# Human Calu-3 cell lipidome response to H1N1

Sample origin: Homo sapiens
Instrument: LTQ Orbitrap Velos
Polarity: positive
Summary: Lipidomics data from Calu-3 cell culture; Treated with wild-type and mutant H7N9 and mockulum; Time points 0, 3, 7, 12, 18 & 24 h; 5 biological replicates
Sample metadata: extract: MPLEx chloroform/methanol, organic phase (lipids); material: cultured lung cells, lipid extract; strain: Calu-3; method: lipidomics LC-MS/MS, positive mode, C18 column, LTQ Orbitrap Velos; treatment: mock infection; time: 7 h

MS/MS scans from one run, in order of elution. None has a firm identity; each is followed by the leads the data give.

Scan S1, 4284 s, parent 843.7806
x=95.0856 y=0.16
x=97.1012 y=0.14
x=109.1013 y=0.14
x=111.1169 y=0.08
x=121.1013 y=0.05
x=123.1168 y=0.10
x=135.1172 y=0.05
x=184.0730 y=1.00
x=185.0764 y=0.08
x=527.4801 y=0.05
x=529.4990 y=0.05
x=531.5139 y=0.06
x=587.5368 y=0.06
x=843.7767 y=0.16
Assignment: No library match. Formula: undetermined. Fragments with one fitting formula: 109.1013 C8H13+, 97.1012 C7H13+, 95.0856 C7H11+.

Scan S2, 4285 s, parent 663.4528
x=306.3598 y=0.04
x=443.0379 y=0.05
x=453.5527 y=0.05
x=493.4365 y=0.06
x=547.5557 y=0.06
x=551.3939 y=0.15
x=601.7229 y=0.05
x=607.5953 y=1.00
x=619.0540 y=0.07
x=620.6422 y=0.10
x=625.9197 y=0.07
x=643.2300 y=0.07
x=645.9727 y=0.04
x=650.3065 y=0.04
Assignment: Composition C42H64O4P+; not identified further. A better scan would help confirm this.

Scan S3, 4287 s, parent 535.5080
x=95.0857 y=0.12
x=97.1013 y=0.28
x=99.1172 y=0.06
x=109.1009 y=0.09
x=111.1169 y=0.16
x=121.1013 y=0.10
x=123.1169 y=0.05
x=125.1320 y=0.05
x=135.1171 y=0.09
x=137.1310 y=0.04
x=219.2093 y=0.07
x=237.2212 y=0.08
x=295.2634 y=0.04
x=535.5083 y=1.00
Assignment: Tentative composition C35H67O3+.

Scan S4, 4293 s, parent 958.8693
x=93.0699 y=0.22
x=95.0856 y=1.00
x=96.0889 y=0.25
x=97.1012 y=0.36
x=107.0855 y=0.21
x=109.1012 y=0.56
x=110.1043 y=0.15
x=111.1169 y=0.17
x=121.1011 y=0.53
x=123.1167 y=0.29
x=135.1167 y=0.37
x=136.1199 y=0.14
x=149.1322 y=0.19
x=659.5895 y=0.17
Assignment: Tentative composition C61H114NO6+.

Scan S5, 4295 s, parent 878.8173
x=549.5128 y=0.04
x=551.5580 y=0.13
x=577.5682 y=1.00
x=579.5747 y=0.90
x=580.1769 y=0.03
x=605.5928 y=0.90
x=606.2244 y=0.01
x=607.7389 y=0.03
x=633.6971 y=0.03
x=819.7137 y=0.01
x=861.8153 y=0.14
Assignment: Composition C55H108NO6+; not identified further. A better scan would help confirm this.

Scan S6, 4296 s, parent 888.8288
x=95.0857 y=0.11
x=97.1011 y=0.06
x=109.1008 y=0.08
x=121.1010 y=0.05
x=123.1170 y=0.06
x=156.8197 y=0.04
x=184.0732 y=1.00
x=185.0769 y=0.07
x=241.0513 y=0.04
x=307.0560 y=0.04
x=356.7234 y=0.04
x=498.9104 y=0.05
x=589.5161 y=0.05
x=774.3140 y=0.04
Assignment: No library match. Formula: undetermined. Fragments with one fitting formula: 123.1170 C9H15+, 109.1008 C8H13+, 95.0857 C7H11+.

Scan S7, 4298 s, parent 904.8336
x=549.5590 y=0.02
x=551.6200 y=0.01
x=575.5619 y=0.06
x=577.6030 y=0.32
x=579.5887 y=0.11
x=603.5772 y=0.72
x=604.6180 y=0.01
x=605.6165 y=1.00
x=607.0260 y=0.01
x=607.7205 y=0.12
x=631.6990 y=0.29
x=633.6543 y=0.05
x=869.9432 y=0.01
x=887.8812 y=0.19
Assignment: Tentative composition C57H110NO6+.

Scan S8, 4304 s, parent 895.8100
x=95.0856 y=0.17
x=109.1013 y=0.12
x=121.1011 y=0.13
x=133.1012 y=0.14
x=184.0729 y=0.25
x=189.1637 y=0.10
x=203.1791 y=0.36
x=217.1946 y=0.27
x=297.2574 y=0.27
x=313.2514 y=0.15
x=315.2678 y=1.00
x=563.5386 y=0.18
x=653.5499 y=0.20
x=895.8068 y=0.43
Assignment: Tentative composition C54H107N2O7+. Another ion of the same compound would help confirm this.
